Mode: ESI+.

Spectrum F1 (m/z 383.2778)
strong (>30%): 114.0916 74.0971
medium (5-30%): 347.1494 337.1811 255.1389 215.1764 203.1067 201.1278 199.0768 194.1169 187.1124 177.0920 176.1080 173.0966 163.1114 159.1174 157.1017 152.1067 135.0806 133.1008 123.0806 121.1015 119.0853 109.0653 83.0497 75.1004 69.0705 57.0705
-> Low-mass fragments fit 159.1174 C12H15+, 157.1017 C12H13+, 135.0806 C9H11O+, 123.0806 C8H11O+, 121.1015 C9H13+, 114.0916 C6H12NO+, 109.0653 C7H9O+, 83.0497 C5H7O+, 74.0971 C4H12N+, 69.0705 C5H9+. No formula scored well. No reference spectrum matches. Elutes at 5.9 min.

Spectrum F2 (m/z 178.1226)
strong (>30%): 178.1224 [C11H16NO+ (precursor)] 105.0338 [C7H5O+ (loss of C4H11N)] 97.1016 [C7H13+ (loss of C4H3NO)] 83.0860 [C6H11+ (loss of C5H5NO)]
medium (5-30%): 155.9330 142.1227 125.0962 [C8H13O+ (loss of C3H3N)] 107.0857 [C8H11+ (loss of C3H5NO)] 100.1124 100.0760 [C5H10NO+ (loss of C6H6)] 88.0222 86.0606 [C4H8NO+ (loss of C7H8)] 81.0702 [C6H9+ (loss of C5H7NO)] 72.0450 [C3H6NO+] 69.0704 [C5H9+] 57.0705 [C4H9+] 55.0549 [C4H7+]
weak (<5%): 155.9742 137.9224 133.1012 79.0548 69.0340 [C4H5O+] 67.0548 55.0185
-> C11H16NO+; most likely C11H15NO as [M+H]+. No structure assigned. (p = 0.88). Elutes at 5.9 min.
Possible structures for C11H15NO [M+H]+ (probability): Rebemide, CCN(CC)C(=O)c1ccccc1 (0.08) | N-(2-methylpropyl)benzamide, CC(C)CNC(=O)c1ccccc1 (0.07) | not listed (0.85)

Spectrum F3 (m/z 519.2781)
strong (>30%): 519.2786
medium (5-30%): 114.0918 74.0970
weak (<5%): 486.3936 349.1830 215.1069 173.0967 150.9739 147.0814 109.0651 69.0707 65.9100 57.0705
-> Low-mass fragments fit 114.0918 C6H12NO+, 109.0651 C7H9O+, 74.0970 C4H12N+, 57.0705 C4H9+. No formula scored well. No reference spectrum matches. Elutes at 6.0 min.

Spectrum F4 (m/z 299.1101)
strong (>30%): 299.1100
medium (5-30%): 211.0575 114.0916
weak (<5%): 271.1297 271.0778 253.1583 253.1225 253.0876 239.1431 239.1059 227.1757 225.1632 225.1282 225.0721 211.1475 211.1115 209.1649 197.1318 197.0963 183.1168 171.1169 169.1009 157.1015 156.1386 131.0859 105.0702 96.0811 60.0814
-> Tentative composition C12H20NaO7+. Elutes at 6.0 min.

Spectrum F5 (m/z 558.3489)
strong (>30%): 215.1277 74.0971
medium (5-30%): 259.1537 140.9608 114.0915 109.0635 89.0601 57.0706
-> Low-mass fragments fit 114.0915 C6H12NO+, 89.0601 C4H9O2+, 74.0971 C4H12N+. No formula scored well. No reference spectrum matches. Elutes at 6.1 min.

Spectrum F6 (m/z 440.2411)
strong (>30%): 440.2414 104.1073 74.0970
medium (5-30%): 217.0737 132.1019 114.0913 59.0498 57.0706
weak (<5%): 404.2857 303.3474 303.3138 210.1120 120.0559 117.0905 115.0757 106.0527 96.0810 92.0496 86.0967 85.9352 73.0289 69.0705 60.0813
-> Low-mass fragments fit 132.1019 C6H14NO2+, 114.0913 C6H12NO+, 104.1073 C5H14NO+, 74.0970 C4H12N+. No formula scored well. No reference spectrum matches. Elutes at 6.5 min.

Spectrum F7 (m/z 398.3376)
strong (>30%): 74.0970 [C4H12N+]
medium (5-30%): 184.1695 [C11H22NO+] 114.0915 [C6H12NO+] 57.0705 [C4H9+]
weak (<5%): 297.2525 296.2714 270.2569 201.1968 193.9252 154.0755
-> C22H44N3O3+; most likely C22H43N3O3 as [M+H]+. No structure assigned. A better scan would help confirm this. (p = 0.90). Elutes at 7.1 min.

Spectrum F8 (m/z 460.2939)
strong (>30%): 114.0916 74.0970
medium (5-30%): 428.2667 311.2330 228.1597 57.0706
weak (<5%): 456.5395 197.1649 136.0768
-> Low-mass fragments fit 114.0916 C6H12NO+, 74.0970 C4H12N+. No formula scored well. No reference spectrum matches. Elutes at 7.3 min.

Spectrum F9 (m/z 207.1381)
strong (>30%): 207.1376 [C13H19O2+ (precursor)] 115.9642 85.0288 [C4H5O2+]
medium (5-30%): 192.0936 189.1278 [C13H17O+ (loss of H2O)] 189.0900 184.9095 175.0744 171.1170 [C13H15+ (loss of 2 H2O)] 161.1326 [C12H17+ (loss of CH2O2)] 161.0961 [C11H13O+ (loss of C2H6O)] 151.0757 [C9H11O2+ (loss of C4H8)] 149.0952 147.1168 [C11H15+ (loss of C2H4O2)] 147.0800 [C10H11O+ (loss of C3H8O)] 137.0963 [C9H13O+ (loss of C4H6O)] 133.9745 133.1010 [C10H13+ (loss of C3H6O2)] 123.1170 [C9H15+ (loss of C4H4O2)] 123.0801 [C8H11O+ (loss of C5H8O)] 119.0860 [C9H11+ (loss of C4H8O2)] 109.1014 [C8H13+ (loss of C5H6O2)] 109.0649 [C7H9O+ (loss of C6H10O)] 107.0859 [C8H11+] 105.0702 [C8H9+] 95.0863 [C7H11+] 93.0702 [C7H9+] 81.0704 [C6H9+]
-> Ion formula C13H19O2+; adduct and structure open. A better scan would help confirm this. (p = 0.98). Elutes at 7.7 min.

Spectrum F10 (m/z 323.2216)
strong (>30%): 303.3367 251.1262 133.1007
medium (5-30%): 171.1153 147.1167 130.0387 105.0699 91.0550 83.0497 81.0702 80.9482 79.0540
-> Tentative composition C19H31O4+. Elutes at 8.7 min.

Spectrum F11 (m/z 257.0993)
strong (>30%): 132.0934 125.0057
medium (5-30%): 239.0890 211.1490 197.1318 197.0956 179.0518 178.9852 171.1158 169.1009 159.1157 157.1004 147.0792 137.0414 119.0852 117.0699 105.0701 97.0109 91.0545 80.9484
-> Precursor loses H2O to 239.0890, C6H6 to 179.0518. Formula candidates: C16H17OS+ (score 0.70, explains 46%). If C16H17OS+: peaks explained: 239.0890 C16H15S+, 169.1009 C13H13+, 137.0414 C8H9S+, 125.0057 C6H5OS+, 119.0852 C9H11+, 117.0699 C9H9+, 105.0701 C8H9+, 97.0109 C5H5S+, 91.0545 C7H7+. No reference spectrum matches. Elutes at 8.7 min.

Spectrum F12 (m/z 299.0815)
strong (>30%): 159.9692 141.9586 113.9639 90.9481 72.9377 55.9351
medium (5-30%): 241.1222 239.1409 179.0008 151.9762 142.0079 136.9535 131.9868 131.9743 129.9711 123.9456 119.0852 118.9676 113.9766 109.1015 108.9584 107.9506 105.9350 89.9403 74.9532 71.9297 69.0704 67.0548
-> Reads as inorganic or metal-containing ion. (p = 0.80). Elutes at 9.1 min.

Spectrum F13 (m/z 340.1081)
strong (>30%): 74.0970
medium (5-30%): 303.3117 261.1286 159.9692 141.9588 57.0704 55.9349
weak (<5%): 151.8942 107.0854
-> Low-mass fragments fit 74.0970 C4H12N+, 57.0704 C4H9+. No formula scored well. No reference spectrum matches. Elutes at 9.1 min.

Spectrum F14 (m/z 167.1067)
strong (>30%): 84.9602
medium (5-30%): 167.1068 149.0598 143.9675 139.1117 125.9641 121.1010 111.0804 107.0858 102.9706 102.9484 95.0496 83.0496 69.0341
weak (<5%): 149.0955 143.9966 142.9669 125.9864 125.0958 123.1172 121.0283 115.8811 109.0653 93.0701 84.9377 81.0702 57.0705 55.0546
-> Ion formula C10H15O2+; adduct and structure open. A better scan would help confirm this. Much of the strong signal is not assigned to this ion. Elutes at 9.4 min.

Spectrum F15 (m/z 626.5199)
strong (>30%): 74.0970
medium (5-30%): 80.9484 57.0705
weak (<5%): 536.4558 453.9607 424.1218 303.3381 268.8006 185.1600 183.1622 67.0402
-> Low-mass fragments fit 74.0970 C4H12N+, 57.0705 C4H9+. No formula scored well. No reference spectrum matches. Elutes at 10.6 min.

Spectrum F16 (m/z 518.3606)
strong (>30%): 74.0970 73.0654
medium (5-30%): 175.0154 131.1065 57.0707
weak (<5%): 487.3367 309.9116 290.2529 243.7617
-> Low-mass fragments fit 74.0970 C4H12N+, 73.0654 C4H9O+. No formula scored well. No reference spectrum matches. Elutes at 10.8 min.

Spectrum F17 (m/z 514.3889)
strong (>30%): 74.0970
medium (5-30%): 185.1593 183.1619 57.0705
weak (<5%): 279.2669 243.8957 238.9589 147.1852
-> Formula candidates: C32H52NO4+ (score 0.61, explains 61%). If C32H52NO4+: assigned ions: 74.0970 C4H12N+, 57.0705 C4H9+. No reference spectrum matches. Elutes at 11.2 min.

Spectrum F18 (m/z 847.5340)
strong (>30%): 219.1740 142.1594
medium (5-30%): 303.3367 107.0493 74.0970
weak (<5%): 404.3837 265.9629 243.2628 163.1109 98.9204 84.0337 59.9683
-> Low-mass fragments fit 142.1594 C9H20N+, 107.0493 C7H7O+, 74.0970 C4H12N+. No formula scored well. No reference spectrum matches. Elutes at 12.1 min.

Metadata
Source given for the study: environmental samples
Acquired on: Q Exactive
This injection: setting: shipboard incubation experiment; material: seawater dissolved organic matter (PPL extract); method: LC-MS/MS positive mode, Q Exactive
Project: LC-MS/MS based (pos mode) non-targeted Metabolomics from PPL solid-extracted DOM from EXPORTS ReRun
